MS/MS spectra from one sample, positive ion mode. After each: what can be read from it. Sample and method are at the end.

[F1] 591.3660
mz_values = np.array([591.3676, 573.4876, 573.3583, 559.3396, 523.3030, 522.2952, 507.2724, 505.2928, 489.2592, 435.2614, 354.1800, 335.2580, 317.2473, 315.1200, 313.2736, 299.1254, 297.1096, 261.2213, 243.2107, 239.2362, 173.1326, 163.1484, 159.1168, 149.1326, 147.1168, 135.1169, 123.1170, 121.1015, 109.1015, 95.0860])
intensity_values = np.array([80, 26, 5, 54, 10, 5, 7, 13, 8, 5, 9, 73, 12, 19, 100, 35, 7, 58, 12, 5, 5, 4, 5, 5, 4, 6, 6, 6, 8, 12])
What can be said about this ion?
Small ions: 173.1326 C13H17+, 149.1326 C11H17+, 135.1169 C10H15+, 123.1170 C9H15+, 121.1015 C9H13+, 109.1015 C8H13+, 95.0860 C7H11+. RT = 503 s

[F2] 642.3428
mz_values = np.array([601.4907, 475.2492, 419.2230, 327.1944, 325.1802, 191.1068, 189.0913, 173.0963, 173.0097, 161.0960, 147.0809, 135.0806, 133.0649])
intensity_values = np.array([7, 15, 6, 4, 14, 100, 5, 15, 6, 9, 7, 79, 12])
annotation = ["", "C30H35O5+", "C27H31O4+", "", "C21H25O3+", "C12H15O2+", "C12H13O2+", "C12H13O+", "C6H5O6+", "C11H13O+", "C10H11O+", "C9H11O+", "C9H9O+"]
What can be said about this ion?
Tentatively CC(C)(c1ccc(OCC(O)COc2ccc(C(C)(C)c3ccc(OCC4CO4)cc3)cc2)cc1)c1ccc(OCC2CO2)cc1 (C39H44O7, [M+NH4]+). Class: Benzene and substituted derivatives. RT = 498 s.
Candidates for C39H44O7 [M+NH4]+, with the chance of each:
- CC(C)(c1ccc(OCC(O)COc2ccc(C(C)(C)c3ccc(OCC4CO4)cc3)cc2)cc1)c1ccc(OCC2CO2)cc1, p=0.69
- none of these, p=0.31

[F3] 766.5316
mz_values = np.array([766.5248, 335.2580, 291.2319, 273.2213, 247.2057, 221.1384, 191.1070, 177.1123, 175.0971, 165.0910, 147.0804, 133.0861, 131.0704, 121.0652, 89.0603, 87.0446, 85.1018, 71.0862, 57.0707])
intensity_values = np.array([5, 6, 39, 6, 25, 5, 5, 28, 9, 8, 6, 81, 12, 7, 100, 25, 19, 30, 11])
annotation = ["", "", "", "", "", "", "C12H15O2+", "C8H17O4+", "C8H15O4+", "C10H13O2+", "C10H11O+", "C6H13O3+", "C6H11O3+", "C8H9O+", "C4H9O2+", "C4H7O2+", "C6H13+", "C5H11+", "C4H9+"]
Best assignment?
Tentatively CCCCCCCCCc1ccc(OCCOCCOCCOCCOCCOCCOCCOCCOCCOCCOCCOCCO)cc1 or a related isomer (C39H72O13, [M+NH4]+). RT = 506 s.
Candidates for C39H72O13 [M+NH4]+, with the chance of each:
- CCCCCCCCCc1ccc(OCCOCCOCCOCCOCCOCCOCCOCCOCCOCCOCCOCCO)cc1, p=0.33
- CCCCCCC(C)(C)c1ccc(OCCOCCOCCOCCOCCOCCOCCOCCOCCOCCOCCOCCO)cc1, p=0.04
- none of these, p=0.63

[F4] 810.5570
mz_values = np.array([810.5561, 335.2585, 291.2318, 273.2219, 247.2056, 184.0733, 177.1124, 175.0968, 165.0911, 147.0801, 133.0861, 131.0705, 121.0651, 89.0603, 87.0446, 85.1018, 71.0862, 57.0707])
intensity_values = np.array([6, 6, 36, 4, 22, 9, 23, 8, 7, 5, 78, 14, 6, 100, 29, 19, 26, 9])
annotation = ["precursor", "C21H35O3+", "", "C19H29O+", "", "", "C8H17O4+", "C8H15O4+", "C10H13O2+", "", "C6H13O3+", "C6H11O3+", "C8H9O+", "C4H9O2+", "C4H7O2+", "C6H13+", "C5H11+", "C4H9+"]
What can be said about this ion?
Tentatively CCCCCCCCCc1ccc(OCCOCCOCCOCCOCCOCCOCCOCCOCCOCCOCCOCCOCCO)cc1 or a related isomer (C41H76O14, [M+NH4]+). RT = 504 s.
Candidates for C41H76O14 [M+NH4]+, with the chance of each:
- CCCCCCCCCc1ccc(OCCOCCOCCOCCOCCOCCOCCOCCOCCOCCOCCOCCOCCO)cc1, p=0.23
- CCCCCCC(C)(C)c1ccc(OCCOCCOCCOCCOCCOCCOCCOCCOCCOCCOCCOCCOCCO)cc1, p=0.05
- CCC(C)CCC(CC)c1ccc(OCCOCCOCCOCCOCCOCCOCCOCCOCCOCCOCCOCCOCCO)cc1, p=0.05
- CCCCCC(C)(CC)c1ccc(OCCOCCOCCOCCOCCOCCOCCOCCOCCOCCOCCOCCOCCO)cc1, p=0.03
- none of these, p=0.64

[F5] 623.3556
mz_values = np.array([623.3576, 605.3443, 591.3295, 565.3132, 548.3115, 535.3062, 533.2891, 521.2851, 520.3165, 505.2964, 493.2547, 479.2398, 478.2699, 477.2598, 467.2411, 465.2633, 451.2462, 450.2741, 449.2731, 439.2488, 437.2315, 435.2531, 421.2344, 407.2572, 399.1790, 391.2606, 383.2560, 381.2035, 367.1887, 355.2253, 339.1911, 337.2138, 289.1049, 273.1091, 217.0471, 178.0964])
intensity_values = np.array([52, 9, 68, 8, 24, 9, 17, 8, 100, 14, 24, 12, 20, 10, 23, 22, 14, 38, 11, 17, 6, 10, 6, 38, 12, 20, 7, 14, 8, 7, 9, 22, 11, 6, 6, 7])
annotation = ["precursor", "", "C34H48NaO7+ (CH4O lost)", "", "C32H45NaO6+•", "", "C31H42NaO6+ (C4H10O2 lost)", "", "C31H45NaO5+•", "", "", "", "C28H39NaO5+•", "", "C26H36NaO6+", "C27H38NaO5+", "C26H36NaO5+", "", "", "", "C25H34NaO5+", "C26H36NaO4+", "", "C25H36NaO3+", "C21H28NaO6+", "", "C23H36NaO3+", "", "C21H28NaO4+", "C21H32NaO3+", "", "", "C14H18NaO5+", "", "", ""]
What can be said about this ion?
Ion C35H52NaO8+, likely [M+Na]+ of C35H52O8; structure open. RT = 498 s

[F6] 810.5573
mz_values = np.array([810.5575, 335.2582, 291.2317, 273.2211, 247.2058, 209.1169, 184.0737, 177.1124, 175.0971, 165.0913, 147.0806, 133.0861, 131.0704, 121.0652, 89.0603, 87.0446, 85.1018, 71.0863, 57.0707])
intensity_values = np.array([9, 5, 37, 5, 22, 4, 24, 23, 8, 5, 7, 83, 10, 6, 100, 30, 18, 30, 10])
annotation = ["precursor", "", "", "", "C17H27O+", "", "C9H12O4+•", "C8H17O4+", "C8H15O4+", "C10H13O2+", "C10H11O+", "C6H13O3+", "C6H11O3+", "C8H9O+", "C4H9O2+", "C4H7O2+", "C6H13+", "C5H11+", "C4H9+"]
Annotation?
Tentatively CCCCCCCCCc1ccc(OCCOCCOCCOCCOCCOCCOCCOCCOCCOCCOCCOCCOCCO)cc1 or a related isomer (C41H76O14, [M+NH4]+). RT = 506 s.
Candidates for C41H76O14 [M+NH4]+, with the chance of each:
- CCCCCCCCCc1ccc(OCCOCCOCCOCCOCCOCCOCCOCCOCCOCCOCCOCCOCCO)cc1, p=0.23
- CCCCCCC(C)(C)c1ccc(OCCOCCOCCOCCOCCOCCOCCOCCOCCOCCOCCOCCOCCO)cc1, p=0.05
- CCC(C)CCC(CC)c1ccc(OCCOCCOCCOCCOCCOCCOCCOCCOCCOCCOCCOCCOCCO)cc1, p=0.05
- CCCCCC(C)(CC)c1ccc(OCCOCCOCCOCCOCCOCCOCCOCCOCCOCCOCCOCCOCCO)cc1, p=0.03
- none of these, p=0.64

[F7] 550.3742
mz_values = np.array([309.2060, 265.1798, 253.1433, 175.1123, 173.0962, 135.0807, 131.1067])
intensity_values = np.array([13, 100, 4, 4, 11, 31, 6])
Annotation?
Ion formula C31H52NO7+; adduct and structure open. RT = 503 s

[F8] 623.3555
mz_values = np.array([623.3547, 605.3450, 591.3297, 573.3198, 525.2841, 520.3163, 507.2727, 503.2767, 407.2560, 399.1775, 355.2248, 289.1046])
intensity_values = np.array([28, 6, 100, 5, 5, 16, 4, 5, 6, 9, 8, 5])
annotation = ["precursor", "", "C34H48NaO7+ (CH4O lost)", "", "C29H42NaO7+ (C6H10O lost)", "C31H45NaO5+•", "C29H40NaO6+", "", "C25H36NaO3+", "", "C21H32NaO3+", ""]
What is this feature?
Best ion formula, uncertain: C35H52NaO8+. RT = 504 s

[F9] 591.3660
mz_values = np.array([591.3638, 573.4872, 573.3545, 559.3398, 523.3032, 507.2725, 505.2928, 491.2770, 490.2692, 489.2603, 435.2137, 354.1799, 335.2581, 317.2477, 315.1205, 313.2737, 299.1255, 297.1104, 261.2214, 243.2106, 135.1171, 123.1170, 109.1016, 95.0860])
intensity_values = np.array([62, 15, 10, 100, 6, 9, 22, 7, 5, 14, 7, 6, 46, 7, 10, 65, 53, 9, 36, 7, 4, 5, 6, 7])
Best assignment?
Small ions: 109.1016 C8H13+, 95.0860 C7H11+. RT = 504 s

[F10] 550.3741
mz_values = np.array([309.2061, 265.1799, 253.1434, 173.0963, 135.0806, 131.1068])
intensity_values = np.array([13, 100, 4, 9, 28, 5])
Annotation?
Ion formula C31H52NO7+; adduct and structure open. RT = 501 s

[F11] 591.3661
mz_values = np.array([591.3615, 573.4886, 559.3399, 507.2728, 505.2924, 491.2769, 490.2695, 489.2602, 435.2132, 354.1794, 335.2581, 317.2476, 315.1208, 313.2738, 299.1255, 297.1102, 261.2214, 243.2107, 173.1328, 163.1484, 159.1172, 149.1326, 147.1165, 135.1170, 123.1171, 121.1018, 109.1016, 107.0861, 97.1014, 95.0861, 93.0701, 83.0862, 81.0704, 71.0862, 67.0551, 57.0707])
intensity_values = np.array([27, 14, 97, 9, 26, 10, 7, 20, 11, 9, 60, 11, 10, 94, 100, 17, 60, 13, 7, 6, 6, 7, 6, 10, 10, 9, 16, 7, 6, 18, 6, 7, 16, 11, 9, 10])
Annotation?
Small ions: 173.1328 C13H17+, 163.1484 C12H19+, 159.1172 C12H15+, 149.1326 C11H17+, 135.1170 C10H15+, 123.1171 C9H15+, 121.1018 C9H13+, 109.1016 C8H13+, 107.0861 C8H11+, 97.1014 C7H13+, 95.0861 C7H11+, 93.0701 C7H9+, 83.0862 C6H11+, 81.0704 C6H9+, 71.0862 C5H11+, 67.0551 C5H7+, 57.0707 C4H9+. RT = 505 s

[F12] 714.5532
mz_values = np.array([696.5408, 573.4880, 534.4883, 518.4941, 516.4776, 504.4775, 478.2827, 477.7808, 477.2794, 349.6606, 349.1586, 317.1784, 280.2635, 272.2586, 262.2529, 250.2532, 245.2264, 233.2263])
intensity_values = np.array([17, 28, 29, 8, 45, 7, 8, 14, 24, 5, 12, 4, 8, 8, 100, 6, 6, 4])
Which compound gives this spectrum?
Ion formula C40H76NO9+; adduct and structure open. RT = 505 s

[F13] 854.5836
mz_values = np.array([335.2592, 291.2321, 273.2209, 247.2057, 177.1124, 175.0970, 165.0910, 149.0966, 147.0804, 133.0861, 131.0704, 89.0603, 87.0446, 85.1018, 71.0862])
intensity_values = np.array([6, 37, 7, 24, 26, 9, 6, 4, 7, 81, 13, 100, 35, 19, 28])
annotation = ["C21H35O3+", "C19H31O2+", "", "", "C8H17O4+", "C8H15O4+", "C10H13O2+", "C10H13O+", "C10H11O+", "C6H13O3+", "C6H11O3+", "C4H9O2+", "C4H7O2+", "C6H13+", "C5H11+"]
Best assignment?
Tentatively CCCCCCCCCc1ccc(OCCOCCOCCOCCOCCOCCOCCOCCOCCOCCOCCOCCOCCOCCO)cc1 or a related isomer (C43H80O15, [M+NH4]+). Class: Phenol ethers. RT = 503 s.
Candidates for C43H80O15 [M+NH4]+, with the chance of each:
- CCCCCCCCCc1ccc(OCCOCCOCCOCCOCCOCCOCCOCCOCCOCCOCCOCCOCCOCCO)cc1, p=0.33
- CCC(C)CCC(CC)c1ccc(OCCOCCOCCOCCOCCOCCOCCOCCOCCOCCOCCOCCOCCOCCO)cc1, p=0.06
- CCCCCCC(C)(C)c1ccc(OCCOCCOCCOCCOCCOCCOCCOCCOCCOCCOCCOCCOCCOCCO)cc1, p=0.04
- none of these, p=0.57

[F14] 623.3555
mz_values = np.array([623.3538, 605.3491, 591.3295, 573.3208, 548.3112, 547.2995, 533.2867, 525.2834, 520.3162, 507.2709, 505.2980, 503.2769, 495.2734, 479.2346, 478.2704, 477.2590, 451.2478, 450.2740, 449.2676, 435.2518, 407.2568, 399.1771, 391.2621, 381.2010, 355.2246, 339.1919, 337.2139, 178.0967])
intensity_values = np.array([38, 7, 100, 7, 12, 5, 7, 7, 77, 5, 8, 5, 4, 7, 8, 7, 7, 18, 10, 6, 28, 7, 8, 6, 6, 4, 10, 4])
annotation = ["precursor", "C35H50NaO7+ (H2O lost)", "", "", "C32H45NaO6+•", "", "", "C29H42NaO7+ (C6H10O lost)", "C31H45NaO5+•", "", "C32H41O5+", "", "C28H40NaO6+", "", "", "", "C26H36NaO5+", "", "C27H38NaO4+", "C26H36NaO4+", "C25H36NaO3+", "", "C25H36NaO2+", "", "C21H32NaO3+", "", "", ""]
Which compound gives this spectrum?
Ion C35H52NaO8+, likely [M+Na]+ of C35H52O8; structure open. RT = 503 s

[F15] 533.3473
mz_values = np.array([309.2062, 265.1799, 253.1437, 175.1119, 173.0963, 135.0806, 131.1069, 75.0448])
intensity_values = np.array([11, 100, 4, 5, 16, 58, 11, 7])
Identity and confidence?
Ion formula C31H49O7+; adduct and structure open. RT = 502 s

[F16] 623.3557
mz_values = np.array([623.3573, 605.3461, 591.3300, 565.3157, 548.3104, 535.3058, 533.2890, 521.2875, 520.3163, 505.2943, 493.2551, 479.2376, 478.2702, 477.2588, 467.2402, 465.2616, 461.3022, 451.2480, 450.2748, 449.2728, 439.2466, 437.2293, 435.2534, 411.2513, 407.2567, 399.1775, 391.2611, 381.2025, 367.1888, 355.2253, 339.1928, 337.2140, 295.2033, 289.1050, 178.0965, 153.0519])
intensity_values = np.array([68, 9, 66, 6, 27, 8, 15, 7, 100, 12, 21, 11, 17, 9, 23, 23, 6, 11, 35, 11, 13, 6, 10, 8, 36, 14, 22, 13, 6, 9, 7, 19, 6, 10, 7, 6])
annotation = ["precursor", "C35H50NaO7+ (H2O lost)", "C34H48NaO7+ (CH4O lost)", "C32H46NaO7+ (C3H6O lost)", "", "", "C31H42NaO6+ (C4H10O2 lost)", "", "C31H45NaO5+•", "C30H42NaO5+", "", "", "C28H39NaO5+•", "", "", "C27H38NaO5+", "", "C26H36NaO5+", "C27H39NaO4+•", "", "C25H36NaO5+", "", "", "C24H36NaO4+", "C25H36NaO3+", "", "C25H36NaO2+", "", "C21H28NaO4+", "C21H32NaO3+", "", "", "", "C14H18NaO5+", "", ""]
Which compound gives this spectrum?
Ion C35H52NaO8+, likely [M+Na]+ of C35H52O8; structure open. RT = 496 s

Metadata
Sample origin: Hypericum perforatum
Instrument: Orbitrap Fusion
Setting: botanical garden, adult live plants
Material: leaf
Project: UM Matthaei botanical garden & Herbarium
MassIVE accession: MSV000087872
